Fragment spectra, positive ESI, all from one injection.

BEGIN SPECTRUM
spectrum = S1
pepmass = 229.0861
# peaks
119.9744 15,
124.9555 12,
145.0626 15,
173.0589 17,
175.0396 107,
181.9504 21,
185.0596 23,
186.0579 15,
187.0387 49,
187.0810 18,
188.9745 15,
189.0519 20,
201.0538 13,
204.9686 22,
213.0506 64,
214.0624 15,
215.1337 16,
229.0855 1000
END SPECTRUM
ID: Ion formula C14H13O3+; adduct and structure open. Retention 10.4 min.

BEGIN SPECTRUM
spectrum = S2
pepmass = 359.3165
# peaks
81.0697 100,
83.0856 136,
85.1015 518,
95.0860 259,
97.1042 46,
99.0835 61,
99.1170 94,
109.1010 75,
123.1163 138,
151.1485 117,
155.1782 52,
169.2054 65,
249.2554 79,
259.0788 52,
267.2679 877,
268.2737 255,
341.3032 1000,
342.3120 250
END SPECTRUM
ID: Probably MG 18:0, C21H42O4, as [M+H]+. Retention 10.4 min.
Peak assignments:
  m/z 267.2679 C18H35O+
  m/z 151.1485 C11H19+
  m/z 123.1163 C9H15+
  m/z 109.1010 C8H13+
  m/z 99.1170 C7H15+
  m/z 95.0860 C7H11+
  m/z 85.1015 C6H13+
  m/z 83.0856 C6H11+
  m/z 81.0697 C6H9+

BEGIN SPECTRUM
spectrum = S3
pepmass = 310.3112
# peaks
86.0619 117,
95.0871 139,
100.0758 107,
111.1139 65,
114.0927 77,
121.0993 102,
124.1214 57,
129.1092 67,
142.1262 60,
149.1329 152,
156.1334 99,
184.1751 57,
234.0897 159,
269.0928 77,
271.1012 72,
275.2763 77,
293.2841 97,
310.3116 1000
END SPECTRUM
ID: Best ion formula, uncertain: C20H40NO+. Retention 10.4 min.

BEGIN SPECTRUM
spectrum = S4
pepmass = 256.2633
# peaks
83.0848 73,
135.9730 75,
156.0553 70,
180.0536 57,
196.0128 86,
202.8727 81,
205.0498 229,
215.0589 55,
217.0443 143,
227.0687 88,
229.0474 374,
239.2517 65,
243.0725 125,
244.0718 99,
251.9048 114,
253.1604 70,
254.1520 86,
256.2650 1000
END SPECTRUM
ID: Best ion formula, uncertain: C16H34NO+. This scan alone may not settle the call. Retention 10.4 min.

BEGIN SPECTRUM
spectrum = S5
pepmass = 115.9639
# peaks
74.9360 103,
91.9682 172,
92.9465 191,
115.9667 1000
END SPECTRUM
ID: Likely inorganic or metal-containing ion. This scan alone may not settle the call. Retention 10.5 min.

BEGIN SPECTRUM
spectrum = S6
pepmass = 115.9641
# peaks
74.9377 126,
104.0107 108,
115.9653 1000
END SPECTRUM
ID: Likely inorganic or metal-containing ion. This scan alone may not settle the call. Retention 10.5 min.

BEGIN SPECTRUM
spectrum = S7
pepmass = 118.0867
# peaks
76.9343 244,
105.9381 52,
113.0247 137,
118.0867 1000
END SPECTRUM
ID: Best ion formula, uncertain: C5H12NO2+. Retention 10.5 min.

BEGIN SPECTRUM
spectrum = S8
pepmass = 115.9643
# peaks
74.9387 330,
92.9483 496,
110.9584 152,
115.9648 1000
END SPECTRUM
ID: Likely inorganic or metal-containing ion. Retention 10.6 min.

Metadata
Organism: Citrus sinensis
MS platform: maXis 4G
Preparation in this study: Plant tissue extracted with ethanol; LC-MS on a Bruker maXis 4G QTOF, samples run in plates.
Sample: genotype: rootstock: Swingle; hlb disease rating: 4; material: Roots; strain: Valencia; health: Sick
Title: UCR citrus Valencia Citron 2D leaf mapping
